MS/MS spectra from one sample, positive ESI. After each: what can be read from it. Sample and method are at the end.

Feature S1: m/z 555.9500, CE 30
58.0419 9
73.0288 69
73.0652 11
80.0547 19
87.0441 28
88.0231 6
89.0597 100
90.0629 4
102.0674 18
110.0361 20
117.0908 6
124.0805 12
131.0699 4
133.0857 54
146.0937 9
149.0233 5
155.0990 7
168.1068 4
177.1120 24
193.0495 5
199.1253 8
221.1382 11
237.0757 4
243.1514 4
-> Fragments with one fitting formula: 133.0857 C6H13O3+, 117.0908 C6H13O2+, 89.0597 C4H9O2+, 87.0441 C4H7O2+, 73.0652 C4H9O+, 73.0288 C3H5O2+. Possible markers: 133.0857 (polyethylene glycol unit), 89.0597 (polyethylene glycol unit). The spectrum may be mixed. RT 682 s.

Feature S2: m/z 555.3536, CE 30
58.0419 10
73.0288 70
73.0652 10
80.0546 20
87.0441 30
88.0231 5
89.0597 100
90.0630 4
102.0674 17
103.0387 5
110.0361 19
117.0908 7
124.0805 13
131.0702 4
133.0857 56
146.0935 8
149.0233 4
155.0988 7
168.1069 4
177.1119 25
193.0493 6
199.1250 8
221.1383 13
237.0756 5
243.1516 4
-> Best ion formula, uncertain: C30H51O9+. The spectrum may be mixed. RT 683 s.
Annotated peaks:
  237.0756 = C12H13O5+
  221.1383 = C10H21O5+
  193.0493 = C10H9O4+
  177.1119 = C8H17O4+
  149.0233 = C8H5O3+
  133.0857 = C6H13O3+
  131.0702 = C6H11O3+
  117.0908 = C6H13O2+
  110.0361 = C6H6O2+•
  103.0387 = C4H7O3+
  89.0597 = C4H9O2+
  87.0441 = C4H7O2+
  73.0652 = C4H9O+
  73.0288 = C3H5O2+

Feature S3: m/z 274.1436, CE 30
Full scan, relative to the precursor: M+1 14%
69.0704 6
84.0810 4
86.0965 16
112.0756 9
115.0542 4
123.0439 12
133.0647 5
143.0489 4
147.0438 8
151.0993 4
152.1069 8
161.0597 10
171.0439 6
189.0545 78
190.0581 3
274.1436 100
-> Tentatively O=C(C=CC=Cc1ccc(O)c(O)c1)N1CCCCC1 (C16H19NO3, [M+H]+). Confidence 0.66. RT 683 s.
Candidates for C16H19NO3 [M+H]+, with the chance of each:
  66% O=C(C=CC=Cc1ccc(O)c(O)c1)N1CCCCC1
  34% something else
Annotated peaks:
  274.1436 = C16H20NO3+ (precursor)
  189.0545 = C11H9O3+ (C5H11N lost)
  171.0439 = C11H7O2+ (C5H13NO lost)
  161.0597 = C10H9O2+ (C6H11NO lost)
  152.1069 = C9H14NO+ (C7H6O2 lost)
  147.0438 = C9H7O2+ (C7H13NO lost)
  143.0489 = C10H7O+ (C6H13NO2 lost)
  133.0647 = C9H9O+ (C7H11NO2 lost)
  123.0439 = C7H7O2+ (C9H13NO lost)
  115.0542 = C9H7+ (C7H13NO3 lost)
  112.0756 = C6H10NO+ (C10H10O2 lost)
  86.0965 = C5H12N+ (C11H8O3 lost)
  84.0810 = C5H10N+ (C11H10O3 lost)
  69.0704 = C5H9+

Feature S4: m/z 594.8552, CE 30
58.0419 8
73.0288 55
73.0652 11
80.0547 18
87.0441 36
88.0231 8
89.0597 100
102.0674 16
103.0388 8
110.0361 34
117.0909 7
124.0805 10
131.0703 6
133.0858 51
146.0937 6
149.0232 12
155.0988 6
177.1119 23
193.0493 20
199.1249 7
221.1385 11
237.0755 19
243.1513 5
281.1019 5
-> Fragments with one fitting formula: 133.0858 C6H13O3+, 131.0703 C6H11O3+, 117.0909 C6H13O2+, 103.0388 C4H7O3+, 89.0597 C4H9O2+, 87.0441 C4H7O2+, 73.0652 C4H9O+, 73.0288 C3H5O2+. Possible markers: 133.0858 (polyethylene glycol unit), 89.0597 (polyethylene glycol unit). The spectrum may be mixed. RT 690 s.

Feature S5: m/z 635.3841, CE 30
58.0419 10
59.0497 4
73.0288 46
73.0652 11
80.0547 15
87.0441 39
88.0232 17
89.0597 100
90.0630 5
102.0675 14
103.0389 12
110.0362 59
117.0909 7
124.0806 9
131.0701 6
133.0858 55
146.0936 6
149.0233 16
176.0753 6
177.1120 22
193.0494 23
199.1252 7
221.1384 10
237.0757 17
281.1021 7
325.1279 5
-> Likely HO-PEG14-OH, OCCOCCOCCOCCOCCOCCOCCOCCOCCOCCOCCOCCOCCOCCO (C28H58O15, [M+H]+). Class: Organooxygen compounds. Confidence 0.82. The spectrum may be mixed. RT 698 s.
Candidates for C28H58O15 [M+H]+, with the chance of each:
  82% HO-PEG14-OH, OCCOCCOCCOCCOCCOCCOCCOCCOCCOCCOCCOCCOCCOCCO
  18% something else
Annotated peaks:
  325.1279 = C16H21O7+
  281.1021 = C14H17O6+
  237.0757 = C12H13O5+
  221.1384 = C10H21O5+ from *CCOCCOCCOCCOCCO
  193.0494 = C10H9O4+
  177.1120 = C8H17O4+ from *CCOCCOCCOCCO
  149.0233 = C8H5O3+
  133.0858 = C6H13O3+ from *CCOCCOCCO
  131.0701 = C6H11O3+
  117.0909 = C6H13O2+
  110.0362 = C6H6O2+•
  103.0389 = C4H7O3+
  89.0597 = C4H9O2+ from *CCOCCO
  87.0441 = C4H7O2+
  73.0652 = C4H9O+
  73.0288 = C3H5O2+
  59.0497 = C3H7O+

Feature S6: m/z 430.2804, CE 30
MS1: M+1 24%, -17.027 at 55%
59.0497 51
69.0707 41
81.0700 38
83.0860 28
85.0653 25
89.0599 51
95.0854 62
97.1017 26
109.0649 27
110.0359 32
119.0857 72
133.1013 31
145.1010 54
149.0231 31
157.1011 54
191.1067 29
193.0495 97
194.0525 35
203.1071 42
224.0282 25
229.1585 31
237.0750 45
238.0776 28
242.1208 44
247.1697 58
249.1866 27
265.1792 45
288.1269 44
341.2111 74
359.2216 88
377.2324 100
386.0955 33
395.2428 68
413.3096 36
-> Best ion formula, uncertain: C22H40NO7+. Confidence 0.53. RT 705 s.
Annotated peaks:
  395.2428 = C22H35O6+ (H2O + NH3 lost)
  377.2324 = C22H33O5+ (2 H2O + NH3 lost)
  359.2216 = C22H31O4+ (H9NO3 lost)
  341.2111 = C22H29O3+ (H11NO4 lost)
  265.1792 = C16H25O3+ (C6H15NO4 lost)
  229.1585 = C16H21O+
  203.1071 = C13H15O2+
  193.0495 = C10H9O4+
  191.1067 = C12H15O2+
  157.1011 = C12H13+
  149.0231 = C8H5O3+
  145.1010 = C11H13+
  133.1013 = C10H13+
  119.0857 = C9H11+
  110.0359 = C6H6O2+•
  109.0649 = C7H9O+
  97.1017 = C7H13+
  95.0854 = C7H11+
  89.0599 = C4H9O2+
  85.0653 = C5H9O+
  83.0860 = C6H11+
  81.0700 = C6H9+
  69.0707 = C5H9+
  59.0497 = C3H7O+

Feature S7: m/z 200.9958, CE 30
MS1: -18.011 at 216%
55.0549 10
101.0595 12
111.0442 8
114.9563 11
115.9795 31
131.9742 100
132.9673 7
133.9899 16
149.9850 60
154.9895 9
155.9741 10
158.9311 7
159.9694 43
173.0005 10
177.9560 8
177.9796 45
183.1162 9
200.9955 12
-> Likely inorganic or metal-containing ion. Confidence 0.80. RT 706 s.

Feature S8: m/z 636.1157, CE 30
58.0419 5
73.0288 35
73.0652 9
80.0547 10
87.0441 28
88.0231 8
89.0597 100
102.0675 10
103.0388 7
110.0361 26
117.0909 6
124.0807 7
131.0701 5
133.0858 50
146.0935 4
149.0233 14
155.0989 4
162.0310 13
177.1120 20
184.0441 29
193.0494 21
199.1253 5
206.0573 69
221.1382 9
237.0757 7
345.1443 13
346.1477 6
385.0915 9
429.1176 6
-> Fragments with one fitting formula: 133.0858 C6H13O3+, 117.0909 C6H13O2+, 103.0388 C4H7O3+, 89.0597 C4H9O2+, 87.0441 C4H7O2+, 73.0652 C4H9O+, 73.0288 C3H5O2+. Possible markers: 133.0858 (polyethylene glycol unit), 89.0597 (polyethylene glycol unit). The spectrum may be mixed. RT 716 s.

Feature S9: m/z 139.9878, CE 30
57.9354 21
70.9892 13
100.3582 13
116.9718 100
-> Likely inorganic or metal-containing ion. This scan alone may not settle the call. Confidence 0.78. RT 718 s.

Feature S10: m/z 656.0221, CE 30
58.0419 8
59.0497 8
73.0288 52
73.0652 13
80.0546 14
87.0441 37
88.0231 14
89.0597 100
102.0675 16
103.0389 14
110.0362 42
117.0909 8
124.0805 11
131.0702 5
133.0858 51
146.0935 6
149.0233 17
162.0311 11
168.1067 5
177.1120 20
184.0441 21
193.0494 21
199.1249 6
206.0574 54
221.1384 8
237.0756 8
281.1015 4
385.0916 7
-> Fragments with one fitting formula: 133.0858 C6H13O3+, 131.0702 C6H11O3+, 117.0909 C6H13O2+, 103.0389 C4H7O3+, 89.0597 C4H9O2+, 87.0441 C4H7O2+, 73.0652 C4H9O+, 73.0288 C3H5O2+, 59.0497 C3H7O+. Possible markers: 133.0858 (polyethylene glycol unit), 89.0597 (polyethylene glycol unit). The spectrum may be mixed. RT 719 s.

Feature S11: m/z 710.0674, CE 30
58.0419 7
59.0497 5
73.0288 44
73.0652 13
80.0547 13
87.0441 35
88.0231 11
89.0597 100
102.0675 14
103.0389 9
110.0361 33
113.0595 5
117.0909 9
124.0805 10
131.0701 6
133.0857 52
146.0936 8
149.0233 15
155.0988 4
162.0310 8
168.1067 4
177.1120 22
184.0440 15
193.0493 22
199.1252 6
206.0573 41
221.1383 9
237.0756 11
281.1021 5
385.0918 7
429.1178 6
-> Fragments with one fitting formula: 133.0857 C6H13O3+, 131.0701 C6H11O3+, 117.0909 C6H13O2+, 103.0389 C4H7O3+, 89.0597 C4H9O2+, 87.0441 C4H7O2+, 73.0652 C4H9O+, 73.0288 C3H5O2+, 59.0497 C3H7O+. Possible markers: 133.0857 (polyethylene glycol unit), 89.0597 (polyethylene glycol unit). RT 719 s.

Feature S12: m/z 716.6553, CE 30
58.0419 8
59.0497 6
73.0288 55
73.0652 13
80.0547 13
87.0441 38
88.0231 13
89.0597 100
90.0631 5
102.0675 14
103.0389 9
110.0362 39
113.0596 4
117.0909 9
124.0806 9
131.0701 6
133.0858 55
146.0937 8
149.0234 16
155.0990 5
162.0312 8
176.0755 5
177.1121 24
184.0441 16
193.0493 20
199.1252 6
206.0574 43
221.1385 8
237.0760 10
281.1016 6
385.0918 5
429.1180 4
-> Best ion formula, uncertain: C46H86NO4+. The call may need more than this one scan. Confidence 0.55. RT 720 s.
Candidates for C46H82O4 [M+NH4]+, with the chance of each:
  16% CCCCCCCCCCCCCCCC(=O)OC(CO)COC1CCC2(C)C(=CCC3C2CCC2(C)C(C(C)CCCC(C)C)CCC32)C1
  84% something else
Annotated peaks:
  193.0493 = C10H9O4+
  149.0234 = C8H5O3+
  131.0701 = C6H11O3+
  117.0909 = C6H13O2+
  113.0596 = C6H9O2+
  110.0362 = C6H6O2+•
  103.0389 = C4H7O3+
  87.0441 = C4H7O2+
  73.0652 = C4H9O+
  73.0288 = C3H5O2+
  59.0497 = C3H7O+

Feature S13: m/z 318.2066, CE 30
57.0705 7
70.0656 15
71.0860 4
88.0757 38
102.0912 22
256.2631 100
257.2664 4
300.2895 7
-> Best ion formula, uncertain: C19H28NO3+. Another ion of the same compound would help confirm this. The spectrum may be mixed. RT 724 s.

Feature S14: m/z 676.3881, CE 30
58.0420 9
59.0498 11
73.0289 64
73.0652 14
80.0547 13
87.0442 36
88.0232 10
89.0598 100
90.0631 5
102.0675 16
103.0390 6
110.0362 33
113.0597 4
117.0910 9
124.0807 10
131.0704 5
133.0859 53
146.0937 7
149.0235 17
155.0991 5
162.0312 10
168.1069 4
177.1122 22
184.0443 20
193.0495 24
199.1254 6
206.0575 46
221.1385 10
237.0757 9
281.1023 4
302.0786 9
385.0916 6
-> Fragments with one fitting formula: 133.0859 C6H13O3+, 131.0704 C6H11O3+, 117.0910 C6H13O2+, 103.0390 C4H7O3+, 89.0598 C4H9O2+, 87.0442 C4H7O2+, 73.0652 C4H9O+, 73.0289 C3H5O2+, 59.0498 C3H7O+. Possible markers: 133.0859 (polyethylene glycol unit), 89.0598 (polyethylene glycol unit). Tentative formulas, best first: C33H58NO13+ 0.14. The spectrum may be mixed. RT 725 s.

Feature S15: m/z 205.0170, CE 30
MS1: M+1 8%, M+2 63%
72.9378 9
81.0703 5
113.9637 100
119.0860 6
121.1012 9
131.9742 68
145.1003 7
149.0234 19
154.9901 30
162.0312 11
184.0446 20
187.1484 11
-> Likely inorganic or metal-containing ion. Confidence 0.80. RT 733 s.

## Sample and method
Acquired on: Thermo Scientific Q Exactive Plus
